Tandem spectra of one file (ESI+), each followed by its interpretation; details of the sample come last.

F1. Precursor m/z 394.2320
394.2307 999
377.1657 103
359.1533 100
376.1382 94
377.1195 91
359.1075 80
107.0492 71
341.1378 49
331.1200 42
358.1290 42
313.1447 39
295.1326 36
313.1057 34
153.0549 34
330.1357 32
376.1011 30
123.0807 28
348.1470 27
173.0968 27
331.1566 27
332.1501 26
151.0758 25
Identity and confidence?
Ion formula C18H33N3NaO5+; adduct and structure open. This ion alone may not settle the call. Observed at 4.4 min.

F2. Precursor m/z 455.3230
423.3334 999
210.1491 605 C12H20NO2+
455.3206 353 precursor
128.0706 290 C6H10NO2+
100.1122 253 C6H14N+
438.2960 228 C23H40N3O5+
337.2122 184 C18H29N2O4+
354.2391 152 C18H32N3O4+
209.1648 148 C12H21N2O+
180.1387 146 C11H18NO+
182.1538 145 C11H20NO+
227.1755 126 C12H23N2O2+
244.2029 116 C12H26N3O2+
212.1283 101 C11H18NO3+
328.2593 89 C17H34N3O3+
110.0602 88 C6H8NO+
311.2333 82 C17H31N2O3+
111.0440 81 C6H7O2+
100.0758 68 C5H10NO+
420.1360 61
437.3140 54 C23H41N4O4+
438.1477 47
What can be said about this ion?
Ion formula C23H43N4O5+; adduct and structure open. Observed at 4.5 min.

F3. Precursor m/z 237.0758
149.0235 999 C8H5O3+
219.1008 434
89.0599 299 C4H9O2+
177.0912 246
191.1056 166
179.0701 133 C10H11O3+
131.0856 130 C10H11+
123.0805 126 C8H11O+
163.0390 124 C9H7O3+
237.0748 122 precursor
149.0963 117 C10H13O+
177.1274 113
161.0965 113
145.1015 112
109.0648 111 C7H9O+
159.0807 110 C11H11O+
219.1377 106
95.0493 103 C6H7O+
99.0439 102 C5H7O2+
135.0802 98 C9H11O+
105.0700 96 C8H9+
119.0856 91 C9H11+
Identity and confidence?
Ion C12H13O5+, likely [M+H]+ of C12H12O5; structure open. Observed at 4.5 min.

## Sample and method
Source given for the study: environmental samples
Acquired on: Q Exactive
Setting: coral reef
Material: reef water dissolved organic matter
Study: Moorea2021 Diel PearlJam Recharge
